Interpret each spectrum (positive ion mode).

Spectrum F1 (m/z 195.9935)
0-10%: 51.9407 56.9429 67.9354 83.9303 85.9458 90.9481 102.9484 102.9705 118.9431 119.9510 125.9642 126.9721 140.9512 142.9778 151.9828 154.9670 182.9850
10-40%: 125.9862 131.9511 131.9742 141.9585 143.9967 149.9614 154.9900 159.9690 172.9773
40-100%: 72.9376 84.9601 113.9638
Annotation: Reads as inorganic or metal-containing ion. RT 735 s.

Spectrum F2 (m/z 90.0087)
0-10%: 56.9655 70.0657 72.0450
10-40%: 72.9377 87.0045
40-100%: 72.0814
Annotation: No annotation. RT 735 s.

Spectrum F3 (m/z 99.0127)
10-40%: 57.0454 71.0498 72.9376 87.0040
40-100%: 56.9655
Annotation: Losses from the precursor: C3H6 to 56.9655. RT 736 s.

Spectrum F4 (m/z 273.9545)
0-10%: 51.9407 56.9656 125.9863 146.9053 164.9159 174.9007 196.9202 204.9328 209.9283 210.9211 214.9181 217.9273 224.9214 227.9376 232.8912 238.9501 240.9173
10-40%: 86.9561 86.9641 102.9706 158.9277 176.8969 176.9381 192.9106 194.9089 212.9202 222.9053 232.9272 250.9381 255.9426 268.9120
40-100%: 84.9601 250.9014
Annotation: Reads as inorganic or metal-containing ion. RT 736 s.

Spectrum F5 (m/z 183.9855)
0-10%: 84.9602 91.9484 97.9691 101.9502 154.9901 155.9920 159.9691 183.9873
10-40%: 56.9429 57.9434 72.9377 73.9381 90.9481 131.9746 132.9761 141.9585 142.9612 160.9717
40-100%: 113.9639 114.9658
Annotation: Reads as inorganic or metal-containing ion. RT 737 s.

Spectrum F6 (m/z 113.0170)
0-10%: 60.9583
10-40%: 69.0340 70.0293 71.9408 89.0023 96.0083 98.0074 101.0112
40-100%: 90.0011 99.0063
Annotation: Unknown. RT 737 s.

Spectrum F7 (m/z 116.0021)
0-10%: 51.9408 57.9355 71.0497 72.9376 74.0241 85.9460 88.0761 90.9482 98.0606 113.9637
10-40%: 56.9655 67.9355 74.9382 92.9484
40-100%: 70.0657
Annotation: No confident match or formula. RT 737 s.

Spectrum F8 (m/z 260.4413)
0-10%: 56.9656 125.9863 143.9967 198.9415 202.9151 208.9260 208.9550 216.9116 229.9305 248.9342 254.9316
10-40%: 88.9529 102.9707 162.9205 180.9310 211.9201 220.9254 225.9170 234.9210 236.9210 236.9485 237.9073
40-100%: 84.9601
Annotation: Reads as inorganic or metal-containing ion. RT 738 s.

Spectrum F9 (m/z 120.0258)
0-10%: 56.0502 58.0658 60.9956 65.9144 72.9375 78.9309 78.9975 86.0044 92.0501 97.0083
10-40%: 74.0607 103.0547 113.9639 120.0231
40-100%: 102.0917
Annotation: Not annotated. RT 738 s.

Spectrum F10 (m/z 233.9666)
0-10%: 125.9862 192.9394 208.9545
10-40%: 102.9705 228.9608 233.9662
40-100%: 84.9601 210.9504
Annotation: Reads as inorganic or metal-containing ion. RT 739 s.

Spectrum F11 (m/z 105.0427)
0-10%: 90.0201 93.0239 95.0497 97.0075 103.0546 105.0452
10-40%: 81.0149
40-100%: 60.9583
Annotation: No confident match or formula. RT 739 s.

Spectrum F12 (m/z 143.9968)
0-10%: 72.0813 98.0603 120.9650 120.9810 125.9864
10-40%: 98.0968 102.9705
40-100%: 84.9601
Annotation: Reads as inorganic or metal-containing ion. RT 740 s.

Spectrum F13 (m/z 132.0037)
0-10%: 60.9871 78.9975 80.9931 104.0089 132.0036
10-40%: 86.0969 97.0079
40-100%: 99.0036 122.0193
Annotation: Probably not a sample metabolite as such: magnesium adduct ion, MgC4H5O2Na+. RT 740 s.

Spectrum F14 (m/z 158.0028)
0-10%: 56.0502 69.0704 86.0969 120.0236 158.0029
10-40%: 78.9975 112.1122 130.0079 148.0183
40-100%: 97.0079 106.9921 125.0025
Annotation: Losses from the precursor: CO to 130.0079. RT 740 s.

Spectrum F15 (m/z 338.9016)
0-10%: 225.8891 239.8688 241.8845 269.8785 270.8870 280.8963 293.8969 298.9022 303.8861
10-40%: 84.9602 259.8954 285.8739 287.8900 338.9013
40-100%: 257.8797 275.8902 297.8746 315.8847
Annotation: Reads as inorganic or metal-containing ion. RT 740 s.

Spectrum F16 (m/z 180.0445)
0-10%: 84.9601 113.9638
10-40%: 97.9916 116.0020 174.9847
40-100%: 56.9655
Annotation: Probably not a sample metabolite as such: calcium adduct ion, CaC6H10N3O+. RT 741 s.

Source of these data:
Mass spectrometer: Q Exactive Plus
Preparation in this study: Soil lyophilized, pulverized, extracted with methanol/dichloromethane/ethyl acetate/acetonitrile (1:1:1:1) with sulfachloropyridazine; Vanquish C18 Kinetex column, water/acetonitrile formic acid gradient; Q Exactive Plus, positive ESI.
Material: backyard soil
Extract: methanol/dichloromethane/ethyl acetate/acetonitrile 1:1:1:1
State: AL
Setting: city: Ardmore
Method: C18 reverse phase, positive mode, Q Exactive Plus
Data set: Universtiy of Oklahoma USA soils 2019
Keywords: soil, citizen science
Repository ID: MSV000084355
